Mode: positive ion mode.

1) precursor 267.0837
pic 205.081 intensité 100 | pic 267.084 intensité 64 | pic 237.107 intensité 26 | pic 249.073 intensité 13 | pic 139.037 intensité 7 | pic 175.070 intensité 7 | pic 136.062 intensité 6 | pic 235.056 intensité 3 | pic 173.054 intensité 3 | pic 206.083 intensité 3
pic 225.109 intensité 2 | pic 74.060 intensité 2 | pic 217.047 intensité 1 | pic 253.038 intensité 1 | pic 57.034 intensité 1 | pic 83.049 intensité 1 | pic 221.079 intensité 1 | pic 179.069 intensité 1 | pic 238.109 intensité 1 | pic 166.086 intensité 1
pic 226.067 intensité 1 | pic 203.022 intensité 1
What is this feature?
Likely formula C11H16O6 ([M+Na]+, ion C11H16NaO6+). Much of the strong signal is not assigned to this ion. Elutes at 61 s.

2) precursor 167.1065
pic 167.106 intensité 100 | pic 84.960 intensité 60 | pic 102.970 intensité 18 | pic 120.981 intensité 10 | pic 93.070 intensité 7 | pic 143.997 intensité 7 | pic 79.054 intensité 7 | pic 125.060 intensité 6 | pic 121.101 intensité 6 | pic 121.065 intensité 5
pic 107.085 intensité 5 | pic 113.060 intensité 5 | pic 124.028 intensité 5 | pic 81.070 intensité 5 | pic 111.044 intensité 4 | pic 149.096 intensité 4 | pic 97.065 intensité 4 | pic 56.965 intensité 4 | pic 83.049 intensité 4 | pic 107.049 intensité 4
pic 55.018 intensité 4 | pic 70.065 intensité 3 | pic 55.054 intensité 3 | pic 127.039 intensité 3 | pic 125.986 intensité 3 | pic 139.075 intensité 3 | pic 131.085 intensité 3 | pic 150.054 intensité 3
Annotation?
Likely formula C10H14O2 ([M+H]+, ion C10H15O2+). Elutes at 47 s.

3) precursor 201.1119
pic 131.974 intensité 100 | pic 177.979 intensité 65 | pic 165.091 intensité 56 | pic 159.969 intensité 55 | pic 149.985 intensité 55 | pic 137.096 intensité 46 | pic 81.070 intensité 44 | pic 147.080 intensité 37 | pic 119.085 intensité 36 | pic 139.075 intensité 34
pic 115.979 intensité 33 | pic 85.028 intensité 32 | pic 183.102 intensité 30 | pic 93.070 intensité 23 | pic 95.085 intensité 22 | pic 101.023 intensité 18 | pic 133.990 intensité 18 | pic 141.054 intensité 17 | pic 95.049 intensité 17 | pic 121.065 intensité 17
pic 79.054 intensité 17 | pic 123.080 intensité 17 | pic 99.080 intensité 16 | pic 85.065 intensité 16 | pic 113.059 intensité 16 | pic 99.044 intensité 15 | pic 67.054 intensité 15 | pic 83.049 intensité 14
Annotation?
Likely formula C10H16O4 ([M+H]+, ion C10H17O4+). Elutes at 59 s.
Assigned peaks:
  m/z 67.054 C5H7+
  m/z 79.054 C6H7+
  m/z 81.070 C6H9+
  m/z 83.049 C5H7O+
  m/z 85.028 C4H5O2+
  m/z 85.065 C5H9O+
  m/z 93.070 C7H9+
  m/z 95.049 C6H7O+
  m/z 95.085 C7H11+
  m/z 99.044 C5H7O2+
  m/z 99.080 C6H11O+
  m/z 101.023 C4H5O3+
  m/z 113.059 C6H9O2+ loss of C4H8O2
  m/z 119.085 C9H11+ loss of CH6O4
  m/z 121.065 C8H9O+ loss of C2H8O3
  m/z 123.080 C8H11O+ loss of C2H6O3
  m/z 137.096 C9H13O+ loss of CH2O2 + H2O
  m/z 139.075 C8H11O2+ loss of C2H6O2
  m/z 141.054 C7H9O3+ loss of C3H8O
  m/z 147.080 C10H11O+ loss of 3 H2O
  m/z 165.091 C10H13O2+ loss of 2 H2O
  m/z 183.102 C10H15O3+ loss of H2O

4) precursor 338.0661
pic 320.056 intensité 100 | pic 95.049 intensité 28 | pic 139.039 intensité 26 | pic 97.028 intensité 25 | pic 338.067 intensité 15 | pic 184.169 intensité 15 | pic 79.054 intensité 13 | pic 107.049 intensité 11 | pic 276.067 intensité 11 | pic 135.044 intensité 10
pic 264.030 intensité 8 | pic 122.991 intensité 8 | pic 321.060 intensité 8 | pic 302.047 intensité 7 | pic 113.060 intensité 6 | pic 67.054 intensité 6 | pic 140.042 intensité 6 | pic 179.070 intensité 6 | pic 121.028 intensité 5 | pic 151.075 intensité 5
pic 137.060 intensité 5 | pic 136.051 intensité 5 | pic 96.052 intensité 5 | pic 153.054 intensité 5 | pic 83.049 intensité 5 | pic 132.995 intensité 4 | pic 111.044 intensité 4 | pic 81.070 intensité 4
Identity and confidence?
Likely formula C12H14Cl2N2O4 ([M+NH4]+, ion C12H18Cl2N3O4+). This scan alone may not settle the call. Elutes at 47 s.
Assigned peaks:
  m/z 67.054 C5H7+
  m/z 79.054 C6H7+
  m/z 81.070 C6H9+
  m/z 83.049 C5H7O+
  m/z 95.049 C6H7O+
  m/z 97.028 C5H5O2+
  m/z 107.049 C7H7O+
  m/z 111.044 C6H7O2+
  m/z 113.060 C6H9O2+
  m/z 121.028 C7H5O2+
  m/z 135.044 C8H7O2+
  m/z 136.051 C6H6N3O+
  m/z 137.060 C8H9O2+
  m/z 139.039 C7H7O3+
  m/z 151.075 C9H11O2+
  m/z 153.054 C8H9O3+
  m/z 179.070 C10H11O3+
  m/z 264.030 C9H12Cl2N3O2+ loss of C3H6O2
  m/z 276.067 C11H16Cl2N3O+ loss of CH2O3
  m/z 320.056 C12H16Cl2N3O3+ loss of H2O
  m/z 338.067 C12H18Cl2N3O4+ precursor
Candidates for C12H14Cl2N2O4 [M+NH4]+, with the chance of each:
  NC(=O)c1ccc(C(O)C(CO)NC(=O)C(Cl)Cl)cc1 (0.13)
  O=CNc1ccc(C(O)C(CO)NC(=O)C(Cl)Cl)cc1 (in silico) (0.09)
  none of these (0.78)

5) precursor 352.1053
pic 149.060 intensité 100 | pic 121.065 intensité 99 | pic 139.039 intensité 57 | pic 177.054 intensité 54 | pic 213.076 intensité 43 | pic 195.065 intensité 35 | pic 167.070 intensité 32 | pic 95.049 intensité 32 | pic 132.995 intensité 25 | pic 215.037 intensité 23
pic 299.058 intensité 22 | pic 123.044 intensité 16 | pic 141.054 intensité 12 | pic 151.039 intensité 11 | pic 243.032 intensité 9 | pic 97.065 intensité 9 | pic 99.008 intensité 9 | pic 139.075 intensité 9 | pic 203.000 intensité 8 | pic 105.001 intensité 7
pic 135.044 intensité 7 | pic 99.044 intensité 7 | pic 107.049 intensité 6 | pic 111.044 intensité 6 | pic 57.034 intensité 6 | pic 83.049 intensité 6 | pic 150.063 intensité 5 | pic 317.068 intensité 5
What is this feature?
Reads as calcium adduct ion (CaC15H22NO6+). Elutes at 65 s.

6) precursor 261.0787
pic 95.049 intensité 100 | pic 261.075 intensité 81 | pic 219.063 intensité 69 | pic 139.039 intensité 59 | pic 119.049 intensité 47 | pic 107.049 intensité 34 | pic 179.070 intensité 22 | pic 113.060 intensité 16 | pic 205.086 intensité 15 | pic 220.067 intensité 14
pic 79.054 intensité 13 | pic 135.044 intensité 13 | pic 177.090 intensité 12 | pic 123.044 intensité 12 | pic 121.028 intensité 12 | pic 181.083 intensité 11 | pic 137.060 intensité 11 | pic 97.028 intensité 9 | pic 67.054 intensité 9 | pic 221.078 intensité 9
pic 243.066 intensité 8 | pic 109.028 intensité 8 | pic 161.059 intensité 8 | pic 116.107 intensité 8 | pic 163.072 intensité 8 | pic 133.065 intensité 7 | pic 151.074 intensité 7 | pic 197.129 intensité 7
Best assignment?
Small ions: 139.039 C7H7O3+, 137.060 C8H9O2+, 123.044 C7H7O2+, 113.060 C6H9O2+, 109.028 C6H5O2+, 107.049 C7H7O+, 97.028 C5H5O2+, 95.049 C6H7O+, 79.054 C6H7+, 67.054 C5H7+. Elutes at 45 s.

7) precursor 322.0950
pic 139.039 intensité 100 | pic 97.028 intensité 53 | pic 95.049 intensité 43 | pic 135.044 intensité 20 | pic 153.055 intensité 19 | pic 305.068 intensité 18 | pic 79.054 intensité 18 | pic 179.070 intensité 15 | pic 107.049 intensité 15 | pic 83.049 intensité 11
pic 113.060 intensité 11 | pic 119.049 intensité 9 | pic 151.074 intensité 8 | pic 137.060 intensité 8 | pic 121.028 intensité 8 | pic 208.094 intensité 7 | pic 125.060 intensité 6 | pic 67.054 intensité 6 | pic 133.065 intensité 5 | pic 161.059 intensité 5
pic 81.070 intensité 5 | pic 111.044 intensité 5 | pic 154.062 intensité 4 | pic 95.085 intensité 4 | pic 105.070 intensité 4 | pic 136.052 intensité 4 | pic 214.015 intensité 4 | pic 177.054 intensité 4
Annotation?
Tentative composition C12H20NO7S+. This scan alone may not settle the call. Elutes at 50 s.
Assigned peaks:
  m/z 67.054 C5H7+
  m/z 79.054 C6H7+
  m/z 81.070 C6H9+
  m/z 83.049 C5H7O+
  m/z 95.049 C6H7O+
  m/z 95.085 C7H11+
  m/z 97.028 C5H5O2+
  m/z 105.070 C8H9+
  m/z 107.049 C7H7O+
  m/z 111.044 C6H7O2+
  m/z 113.060 C6H9O2+
  m/z 119.049 C8H7O+
  m/z 121.028 C7H5O2+
  m/z 125.060 C7H9O2+
  m/z 133.065 C9H9O+
  m/z 135.044 C8H7O2+
  m/z 137.060 C8H9O2+
  m/z 139.039 C7H7O3+
  m/z 153.055 C8H9O3+
  m/z 161.059 C10H9O2+
  m/z 177.054 C10H9O3+
  m/z 179.070 C10H11O3+
  m/z 305.068 C12H17O7S+ loss of NH3

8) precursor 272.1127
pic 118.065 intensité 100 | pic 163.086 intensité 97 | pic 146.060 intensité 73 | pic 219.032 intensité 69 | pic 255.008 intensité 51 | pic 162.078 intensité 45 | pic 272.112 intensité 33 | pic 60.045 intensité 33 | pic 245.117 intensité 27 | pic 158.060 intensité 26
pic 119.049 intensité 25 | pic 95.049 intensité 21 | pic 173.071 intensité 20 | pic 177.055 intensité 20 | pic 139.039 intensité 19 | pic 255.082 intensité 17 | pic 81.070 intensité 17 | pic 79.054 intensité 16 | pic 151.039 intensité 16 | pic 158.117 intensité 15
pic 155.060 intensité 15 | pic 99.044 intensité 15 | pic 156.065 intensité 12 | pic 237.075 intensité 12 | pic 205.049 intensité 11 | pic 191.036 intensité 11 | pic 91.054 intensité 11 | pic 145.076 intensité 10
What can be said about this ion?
Tentative composition C12H18NO6+. This scan alone may not settle the call. Elutes at 55 s.
Assigned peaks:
  m/z 79.054 C6H7+
  m/z 81.070 C6H9+
  m/z 91.054 C7H7+
  m/z 95.049 C6H7O+
  m/z 99.044 C5H7O2+
  m/z 119.049 C8H7O+
  m/z 139.039 C7H7O3+
  m/z 151.039 C8H7O3+
  m/z 156.065 C7H10NO3+
  m/z 158.060 C10H8NO+
  m/z 158.117 C8H16NO2+
  m/z 177.055 C10H9O3+ loss of C2H9NO3
  m/z 205.049 C11H9O4+ loss of CH9NO2
  m/z 237.075 C12H13O5+ loss of H2O + NH3
  m/z 272.112 C12H18NO6+ precursor

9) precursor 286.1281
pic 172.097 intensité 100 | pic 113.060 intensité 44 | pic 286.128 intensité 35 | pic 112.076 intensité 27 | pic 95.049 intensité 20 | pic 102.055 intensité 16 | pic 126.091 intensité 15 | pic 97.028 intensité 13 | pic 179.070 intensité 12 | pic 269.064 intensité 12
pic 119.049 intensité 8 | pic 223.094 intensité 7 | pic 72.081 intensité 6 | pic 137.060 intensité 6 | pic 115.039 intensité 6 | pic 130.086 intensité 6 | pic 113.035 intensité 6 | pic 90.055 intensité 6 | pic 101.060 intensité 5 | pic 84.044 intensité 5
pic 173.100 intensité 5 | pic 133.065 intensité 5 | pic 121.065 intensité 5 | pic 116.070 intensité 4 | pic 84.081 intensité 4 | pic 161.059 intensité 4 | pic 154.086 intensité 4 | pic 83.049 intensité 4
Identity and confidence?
Likely formula C13H19NO6 ([M+H]+, ion C13H20NO6+). This scan alone may not settle the call. Elutes at 45 s.
Assigned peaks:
  m/z 72.081 C4H10N+
  m/z 84.044 C4H6NO+
  m/z 84.081 C5H10N+
  m/z 90.055 C3H8NO2+
  m/z 95.049 C6H7O+
  m/z 97.028 C5H5O2+
  m/z 101.060 C5H9O2+
  m/z 102.055 C4H8NO2+
  m/z 112.076 C6H10NO+
  m/z 113.060 C6H9O2+
  m/z 115.039 C5H7O3+
  m/z 116.070 C5H10NO2+
  m/z 119.049 C8H7O+
  m/z 121.065 C8H9O+
  m/z 126.091 C7H12NO+
  m/z 130.086 C6H12NO2+
  m/z 133.065 C9H9O+
  m/z 137.060 C8H9O2+
  m/z 161.059 C10H9O2+
  m/z 172.097 C8H14NO3+
  m/z 179.070 C10H11O3+
  m/z 286.128 C13H20NO6+ precursor

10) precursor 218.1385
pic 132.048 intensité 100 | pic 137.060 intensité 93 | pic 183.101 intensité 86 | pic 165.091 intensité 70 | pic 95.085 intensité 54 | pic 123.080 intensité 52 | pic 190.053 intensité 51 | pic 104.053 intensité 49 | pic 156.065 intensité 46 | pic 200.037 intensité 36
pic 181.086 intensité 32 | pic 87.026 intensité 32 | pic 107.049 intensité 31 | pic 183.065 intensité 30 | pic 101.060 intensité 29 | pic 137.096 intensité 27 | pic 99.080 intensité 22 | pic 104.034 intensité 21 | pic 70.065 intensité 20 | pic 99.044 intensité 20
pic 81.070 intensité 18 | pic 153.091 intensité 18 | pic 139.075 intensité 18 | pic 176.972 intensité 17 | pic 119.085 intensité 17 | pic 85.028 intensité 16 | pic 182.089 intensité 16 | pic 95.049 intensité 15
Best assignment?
Ion formula C10H20NO4+; adduct and structure open. Elutes at 60 s.
Assigned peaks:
  m/z 81.070 C6H9+
  m/z 85.028 C4H5O2+
  m/z 95.049 C6H7O+
  m/z 95.085 C7H11+
  m/z 99.044 C5H7O2+
  m/z 99.080 C6H11O+
  m/z 101.060 C5H9O2+
  m/z 107.049 C7H7O+
  m/z 119.085 C9H11+ loss of CH9NO4
  m/z 123.080 C8H11O+ loss of C2H9NO3
  m/z 137.060 C8H9O2+ loss of C2H11NO2
  m/z 137.096 C9H13O+ loss of CH7NO3
  m/z 139.075 C8H11O2+ loss of C2H9NO2
  m/z 153.091 C9H13O2+ loss of CH7NO2
  m/z 156.065 C7H10NO3+ loss of C3H10O
  m/z 165.091 C10H13O2+ loss of 2 H2O + NH3
  m/z 183.101 C10H15O3+ loss of H2O + NH3

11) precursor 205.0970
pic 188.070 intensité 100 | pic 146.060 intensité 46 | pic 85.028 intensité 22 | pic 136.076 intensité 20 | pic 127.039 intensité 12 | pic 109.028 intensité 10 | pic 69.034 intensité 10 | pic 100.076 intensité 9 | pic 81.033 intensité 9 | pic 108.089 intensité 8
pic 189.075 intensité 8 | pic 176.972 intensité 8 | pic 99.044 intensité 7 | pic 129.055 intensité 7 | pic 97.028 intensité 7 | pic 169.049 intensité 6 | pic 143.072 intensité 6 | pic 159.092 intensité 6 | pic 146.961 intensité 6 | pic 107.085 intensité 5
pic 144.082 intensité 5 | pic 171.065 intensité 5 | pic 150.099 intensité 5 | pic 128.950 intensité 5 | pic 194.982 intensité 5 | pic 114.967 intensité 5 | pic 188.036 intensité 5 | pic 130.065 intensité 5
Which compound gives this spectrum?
Likely Tryptophan, NC(Cc1c[nH]c2ccccc12)C(=O)O (C11H12N2O2, [M+H]+). Elutes at 58 s.
Assigned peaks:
  m/z 69.034 C4H5O+
  m/z 81.033 C5H5O+
  m/z 85.028 C4H5O2+
  m/z 97.028 C5H5O2+
  m/z 99.044 C5H7O2+
  m/z 100.076 C5H10NO+
  m/z 107.085 C8H11+ loss of C3H2N2O2
  m/z 109.028 C6H5O2+ loss of C5H8N2
  m/z 130.065 C9H8N+ indolylmethyl (quinolinium)
  m/z 136.076 C8H10NO+ loss of C3H3NO
  m/z 146.060 C9H8NO+ loss of C2H5NO
  m/z 159.092 C10H11N2+ tryptophan immonium
  m/z 188.070 C11H10NO2+ loss of NH3
Candidates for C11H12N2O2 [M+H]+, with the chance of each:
  Tryptophan, NC(Cc1c[nH]c2ccccc12)C(=O)O (0.78)
  2-(1H-indol-3-ylmethylamino)acetic acid, O=C(O)CNCc1c[nH]c2ccccc12 (0.16)
  none of these (0.06)

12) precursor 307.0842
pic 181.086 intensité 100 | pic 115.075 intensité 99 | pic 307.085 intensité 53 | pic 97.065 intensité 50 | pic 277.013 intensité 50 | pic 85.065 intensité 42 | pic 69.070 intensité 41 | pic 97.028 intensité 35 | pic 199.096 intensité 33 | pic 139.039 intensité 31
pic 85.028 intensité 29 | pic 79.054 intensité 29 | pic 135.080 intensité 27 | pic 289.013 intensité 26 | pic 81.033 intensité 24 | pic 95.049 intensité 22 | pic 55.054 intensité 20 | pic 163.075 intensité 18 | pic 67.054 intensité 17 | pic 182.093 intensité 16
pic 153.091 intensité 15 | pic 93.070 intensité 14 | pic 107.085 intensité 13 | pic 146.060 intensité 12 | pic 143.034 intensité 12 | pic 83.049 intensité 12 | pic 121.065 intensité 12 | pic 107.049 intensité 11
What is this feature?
Ranked ion formulas (unconfirmed): C12H19O7S+ 0.88; C15H16ClN2O3+ 0.09. If right, neutral C12H18O7S, [M+H]+. Under C12H19O7S+: fragments: 199.096 C10H15O4+, 181.086 C10H13O3+, 163.075 C10H11O2+, 153.091 C9H13O2+, 143.034 C6H7O4+, 139.039 C7H7O3+, 135.080 C9H11O+, 121.065 C8H9O+, 115.075 C6H11O2+, 107.085 C8H11+, 107.049 C7H7O+, 97.065 C6H9O+, 97.028 C5H5O2+, 95.049 C6H7O+, 93.070 C7H9+, 85.065 C5H9O+, 85.028 C4H5O2+, 83.049 C5H7O+, 81.033 C5H5O+, 79.054 C6H7+, 69.070 C5H9+, 67.054 C5H7+, 55.054 C4H7+. Elutes at 57 s.

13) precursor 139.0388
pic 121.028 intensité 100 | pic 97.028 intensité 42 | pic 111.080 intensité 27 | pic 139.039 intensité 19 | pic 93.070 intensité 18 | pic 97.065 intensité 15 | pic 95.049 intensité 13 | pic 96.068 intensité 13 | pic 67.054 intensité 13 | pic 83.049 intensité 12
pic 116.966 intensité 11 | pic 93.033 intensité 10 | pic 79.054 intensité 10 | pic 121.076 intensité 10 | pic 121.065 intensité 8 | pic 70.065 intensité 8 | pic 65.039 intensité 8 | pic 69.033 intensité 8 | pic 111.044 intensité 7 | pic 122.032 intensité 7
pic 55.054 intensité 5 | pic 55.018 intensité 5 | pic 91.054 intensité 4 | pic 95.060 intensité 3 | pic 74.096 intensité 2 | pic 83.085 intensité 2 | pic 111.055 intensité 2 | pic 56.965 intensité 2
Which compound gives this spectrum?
Likely formula C7H6O3 ([M+H]+, ion C7H7O3+). Elutes at 51 s.
Assigned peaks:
  m/z 55.018 C3H3O+ loss of C4H4O2
  m/z 55.054 C4H7+ loss of C3O3
  m/z 65.039 C5H5+ loss of C2H2O3
  m/z 67.054 C5H7+ loss of C2O3
  m/z 69.033 C4H5O+ loss of C3H2O2
  m/z 83.049 C5H7O+ loss of C2O2
  m/z 93.033 C6H5O+ loss of CH2O2
  m/z 95.049 C6H7O+ loss of CO2
  m/z 97.028 C5H5O2+ loss of C2H2O
  m/z 111.044 C6H7O2+ loss of CO
  m/z 121.028 C7H5O2+ loss of H2O
  m/z 139.039 C7H7O3+ precursor
Candidates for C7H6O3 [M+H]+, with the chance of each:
  3-(furan-2-yl)prop-2-enoic acid, O=C(O)C=Cc1ccco1 (0.13)
  5-(2-oxopropylidene)furan-2-one, CC(=O)C=C1C=CC(=O)O1 (0.05)
  none of these (0.82)

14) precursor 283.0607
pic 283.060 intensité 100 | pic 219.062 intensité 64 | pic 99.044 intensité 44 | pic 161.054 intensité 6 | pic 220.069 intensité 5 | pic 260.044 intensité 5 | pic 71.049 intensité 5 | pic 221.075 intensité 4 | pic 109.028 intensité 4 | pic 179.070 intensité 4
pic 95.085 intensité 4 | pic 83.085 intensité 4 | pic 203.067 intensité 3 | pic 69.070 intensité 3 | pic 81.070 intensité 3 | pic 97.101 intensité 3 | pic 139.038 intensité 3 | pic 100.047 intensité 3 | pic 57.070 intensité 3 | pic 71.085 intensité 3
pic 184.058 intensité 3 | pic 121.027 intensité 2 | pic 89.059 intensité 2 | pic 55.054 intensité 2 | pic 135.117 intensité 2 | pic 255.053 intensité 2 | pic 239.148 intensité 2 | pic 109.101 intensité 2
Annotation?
Tentative composition C11H16NaO5S+. Elutes at 51 s.
Assigned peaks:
  m/z 57.070 C4H9+
  m/z 69.070 C5H9+
  m/z 71.049 C4H7O+
  m/z 71.085 C5H11+
  m/z 81.070 C6H9+
  m/z 83.085 C6H11+
  m/z 95.085 C7H11+
  m/z 97.101 C7H13+
  m/z 99.044 C5H7O2+
  m/z 109.028 C6H5O2+
  m/z 139.038 C7H7O3+
  m/z 179.070 C10H11O3+
  m/z 203.067 C10H12NaO3+ loss of CH4O2S
  m/z 219.062 C10H12NaO4+ loss of CH4OS
  m/z 283.060 C11H16NaO5S+ precursor

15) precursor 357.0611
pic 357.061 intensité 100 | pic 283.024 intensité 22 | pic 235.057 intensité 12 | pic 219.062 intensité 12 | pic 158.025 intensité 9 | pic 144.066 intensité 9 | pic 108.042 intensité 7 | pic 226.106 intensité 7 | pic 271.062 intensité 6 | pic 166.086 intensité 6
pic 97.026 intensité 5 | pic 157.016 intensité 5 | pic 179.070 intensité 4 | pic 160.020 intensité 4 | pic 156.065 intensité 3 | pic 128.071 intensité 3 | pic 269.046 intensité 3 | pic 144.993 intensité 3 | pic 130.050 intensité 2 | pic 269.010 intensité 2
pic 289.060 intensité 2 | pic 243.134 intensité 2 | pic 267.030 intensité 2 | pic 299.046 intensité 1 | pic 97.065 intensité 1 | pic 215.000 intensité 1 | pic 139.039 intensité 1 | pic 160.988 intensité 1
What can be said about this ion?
Neutral losses: C3H2O3 to 271.062. Small ions: 156.065 C7H10NO3+, 144.066 C6H10NO3+, 139.039 C7H7O3+, 130.050 C5H8NO3+, 128.071 C6H10NO2+, 97.065 C6H9O+. Elutes at 63 s.

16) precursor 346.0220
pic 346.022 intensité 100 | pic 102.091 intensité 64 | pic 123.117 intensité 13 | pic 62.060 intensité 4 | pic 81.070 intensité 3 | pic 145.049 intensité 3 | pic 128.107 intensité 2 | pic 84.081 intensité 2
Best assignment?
Small ions: 123.117 C9H15+, 102.091 C5H12NO+, 81.070 C6H9+, 62.060 C2H8NO+. Elutes at 65 s.

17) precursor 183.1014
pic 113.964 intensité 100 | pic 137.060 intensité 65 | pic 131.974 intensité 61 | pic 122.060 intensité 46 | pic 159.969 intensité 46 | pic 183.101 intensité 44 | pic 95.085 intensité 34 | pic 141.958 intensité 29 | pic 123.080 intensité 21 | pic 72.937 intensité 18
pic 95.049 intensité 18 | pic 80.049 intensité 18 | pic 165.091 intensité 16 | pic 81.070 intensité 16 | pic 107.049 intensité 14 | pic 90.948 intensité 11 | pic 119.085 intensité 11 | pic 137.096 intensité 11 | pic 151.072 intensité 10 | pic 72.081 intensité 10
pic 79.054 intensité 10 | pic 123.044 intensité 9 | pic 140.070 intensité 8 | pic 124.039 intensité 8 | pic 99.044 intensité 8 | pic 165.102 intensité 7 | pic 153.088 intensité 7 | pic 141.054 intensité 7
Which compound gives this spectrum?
Likely formula C10H14O3 ([M+H]+, ion C10H15O3+). Much of the strong signal is not assigned to this ion. Elutes at 58 s.

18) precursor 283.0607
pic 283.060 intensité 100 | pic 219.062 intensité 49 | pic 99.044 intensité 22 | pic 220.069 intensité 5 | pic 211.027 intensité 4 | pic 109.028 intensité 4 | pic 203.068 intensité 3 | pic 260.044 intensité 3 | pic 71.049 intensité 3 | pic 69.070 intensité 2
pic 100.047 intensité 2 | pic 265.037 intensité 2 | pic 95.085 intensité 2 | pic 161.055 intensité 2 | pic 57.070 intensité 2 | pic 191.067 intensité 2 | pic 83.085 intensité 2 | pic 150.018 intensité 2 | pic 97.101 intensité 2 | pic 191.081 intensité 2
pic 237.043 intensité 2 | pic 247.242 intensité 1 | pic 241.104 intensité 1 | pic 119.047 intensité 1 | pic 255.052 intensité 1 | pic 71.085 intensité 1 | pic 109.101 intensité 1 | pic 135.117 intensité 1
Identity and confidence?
Tentative composition C11H16NaO5S+. Elutes at 62 s.
Assigned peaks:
  m/z 69.070 C5H9+
  m/z 71.049 C4H7O+
  m/z 95.085 C7H11+
  m/z 99.044 C5H7O2+
  m/z 109.028 C6H5O2+
  m/z 203.068 C10H12NaO3+ loss of CH4O2S
  m/z 219.062 C10H12NaO4+ loss of CH4OS
  m/z 283.060 C11H16NaO5S+ precursor

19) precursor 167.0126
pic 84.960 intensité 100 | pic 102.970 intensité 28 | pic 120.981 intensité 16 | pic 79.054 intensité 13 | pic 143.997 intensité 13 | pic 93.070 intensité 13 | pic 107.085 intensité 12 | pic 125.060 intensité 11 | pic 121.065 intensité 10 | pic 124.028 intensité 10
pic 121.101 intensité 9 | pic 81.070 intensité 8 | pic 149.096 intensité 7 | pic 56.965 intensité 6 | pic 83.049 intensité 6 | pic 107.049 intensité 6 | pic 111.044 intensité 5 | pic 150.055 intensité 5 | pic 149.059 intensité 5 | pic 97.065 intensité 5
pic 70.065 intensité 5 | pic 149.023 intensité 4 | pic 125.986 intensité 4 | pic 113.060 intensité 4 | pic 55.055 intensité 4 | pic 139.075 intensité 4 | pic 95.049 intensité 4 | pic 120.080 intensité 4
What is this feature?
Reads as calcium adduct ion (CaC5H7N2O2+). This scan alone may not settle the call. Elutes at 49 s.

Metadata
Sample origin: Alternaria
Mass spectrometer: Q Exactive
Preparation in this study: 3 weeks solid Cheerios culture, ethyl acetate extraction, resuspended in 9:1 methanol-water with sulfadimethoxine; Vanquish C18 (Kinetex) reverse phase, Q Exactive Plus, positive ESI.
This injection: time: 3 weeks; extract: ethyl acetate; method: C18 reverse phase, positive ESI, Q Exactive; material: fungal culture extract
Title: Chemical and Genetic Fungal Diversity
Tags: LCMS, ALTERNARIA
